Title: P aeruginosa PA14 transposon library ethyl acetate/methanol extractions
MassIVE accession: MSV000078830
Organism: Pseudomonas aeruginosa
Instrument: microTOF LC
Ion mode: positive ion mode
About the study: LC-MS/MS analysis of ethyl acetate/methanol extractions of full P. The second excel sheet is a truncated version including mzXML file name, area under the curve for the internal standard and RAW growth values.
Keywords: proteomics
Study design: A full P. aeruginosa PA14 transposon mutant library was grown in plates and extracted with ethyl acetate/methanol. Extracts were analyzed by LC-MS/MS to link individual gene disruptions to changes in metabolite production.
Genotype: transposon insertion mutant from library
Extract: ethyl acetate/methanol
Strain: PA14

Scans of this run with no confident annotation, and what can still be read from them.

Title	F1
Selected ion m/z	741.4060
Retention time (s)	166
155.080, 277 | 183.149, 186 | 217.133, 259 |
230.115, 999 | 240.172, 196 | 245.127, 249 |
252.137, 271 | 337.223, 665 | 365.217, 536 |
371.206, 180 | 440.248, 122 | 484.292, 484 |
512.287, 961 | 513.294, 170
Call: Tentatively CCC(C)C(NC(=O)C1CCCN1C(=O)CNC(=O)C1CCCN1C(=O)C(N)Cc1ccccc1)C(=O)N1CCCC1C(=O)NC(CC(N)=O)C(=O)O or a related isomer (C36H52N8O9, [M+H]+). Confidence 0.63.
Candidates for C36H52N8O9 [M+H]+, with the chance of each: CCC(C)C(NC(=O)C1CCCN1C(=O)CNC(=O)C1CCCN1C(=O)C(N)Cc1ccccc1)C(=O)N1CCCC1C(=O)NC(CC(N)=O)C(=O)O 63%; CC(C)CC(NC(=O)C1CCCN1C(=O)CNC(=O)C1CCCN1C(=O)C(N)Cc1ccccc1)C(=O)N1CCCC1C(=O)NC(CC(N)=O)C(=O)O (in silico) 3%; not listed 34%

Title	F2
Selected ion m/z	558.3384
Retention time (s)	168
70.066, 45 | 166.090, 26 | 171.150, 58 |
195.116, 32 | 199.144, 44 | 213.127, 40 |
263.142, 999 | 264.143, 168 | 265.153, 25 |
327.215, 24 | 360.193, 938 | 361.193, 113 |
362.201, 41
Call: Best ion formula, uncertain: C28H44N7O5+. Another ion of the same compound would help confirm this. Confidence 0.75.

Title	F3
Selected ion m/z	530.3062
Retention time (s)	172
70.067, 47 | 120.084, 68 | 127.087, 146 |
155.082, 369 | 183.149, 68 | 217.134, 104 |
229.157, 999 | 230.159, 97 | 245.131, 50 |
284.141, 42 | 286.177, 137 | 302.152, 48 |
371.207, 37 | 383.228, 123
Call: Tentatively CCC(C)C(NC(=O)C1CCCN1C(=O)CNC(=O)C1CCCN1C(=O)C(N)Cc1ccccc1)C(=O)O or a related isomer (C27H39N5O6, [M+H]+). Likely class: Polypeptides. Confidence 0.52.
Candidates for C27H39N5O6 [M+H]+, with the chance of each: CCC(C)C(NC(=O)C1CCCN1C(=O)CNC(=O)C1CCCN1C(=O)C(N)Cc1ccccc1)C(=O)O 36%; CC(C)CC(NC(=O)C1CCCN1C(=O)CNC(=O)C1CCCN1C(=O)C(N)Cc1ccccc1)C(=O)O (in silico) 8%; CCC(C)C(NC(=O)C1CCCN1C(=O)C(Cc1ccccc1)NC(=O)C1CCCN1C(=O)CN)C(=O)O 4%; not listed 52%

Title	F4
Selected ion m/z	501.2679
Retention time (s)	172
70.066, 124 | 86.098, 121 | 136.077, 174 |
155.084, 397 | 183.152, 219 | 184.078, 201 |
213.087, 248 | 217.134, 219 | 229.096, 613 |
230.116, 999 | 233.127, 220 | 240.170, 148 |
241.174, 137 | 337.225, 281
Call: Best ion formula, uncertain: C21H37N6O8+. The call may need more than this one scan. Confidence 0.68.

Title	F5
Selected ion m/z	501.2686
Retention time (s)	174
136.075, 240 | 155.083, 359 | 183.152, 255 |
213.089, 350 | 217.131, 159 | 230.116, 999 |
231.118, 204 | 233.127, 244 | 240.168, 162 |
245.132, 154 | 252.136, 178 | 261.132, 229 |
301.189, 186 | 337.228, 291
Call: Best ion formula, uncertain: C21H37N6O8+. The call may need more than this one scan. Confidence 0.66.

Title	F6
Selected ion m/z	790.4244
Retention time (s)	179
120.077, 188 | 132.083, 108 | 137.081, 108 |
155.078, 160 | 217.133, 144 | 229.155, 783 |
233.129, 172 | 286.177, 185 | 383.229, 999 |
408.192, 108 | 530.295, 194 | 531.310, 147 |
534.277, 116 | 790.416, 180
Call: Best ion formula, uncertain: C41H56N7O9+. A better scan would help confirm this. Confidence 0.65.
Candidates for C41H55N7O9 [M+H]+, with the chance of each: CCC(C)C(NC(=O)C1CCCN1C(=O)CNC(=O)C1CCCN1C(=O)C(Cc1ccccc1)NC(=O)C1CCCN1C(=O)C(N)Cc1ccc(O)cc1)C(=O)O 36%; not listed 64%

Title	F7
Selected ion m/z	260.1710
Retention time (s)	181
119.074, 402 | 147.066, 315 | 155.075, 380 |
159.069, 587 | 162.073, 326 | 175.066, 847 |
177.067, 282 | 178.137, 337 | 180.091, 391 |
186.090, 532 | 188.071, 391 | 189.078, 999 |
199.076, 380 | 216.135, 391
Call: Likely calcium adduct ion: CaC15H26N+. A better scan would help confirm this. Confidence 0.67.

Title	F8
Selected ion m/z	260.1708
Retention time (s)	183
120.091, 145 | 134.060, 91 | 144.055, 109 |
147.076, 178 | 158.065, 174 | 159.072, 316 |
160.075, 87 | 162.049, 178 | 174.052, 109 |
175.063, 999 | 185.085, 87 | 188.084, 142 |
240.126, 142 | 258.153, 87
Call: Likely calcium adduct ion: CaC15H26N+. A better scan would help confirm this. Confidence 0.65.
